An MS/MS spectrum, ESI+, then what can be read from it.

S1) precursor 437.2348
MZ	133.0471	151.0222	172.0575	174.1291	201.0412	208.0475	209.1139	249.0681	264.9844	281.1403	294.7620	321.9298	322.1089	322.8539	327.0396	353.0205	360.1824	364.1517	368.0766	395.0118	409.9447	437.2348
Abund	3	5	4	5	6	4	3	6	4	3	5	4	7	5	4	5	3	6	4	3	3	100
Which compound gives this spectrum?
The ion is C18H38NaO10+. Another ion of the same compound would help confirm this. Retention 144 s.
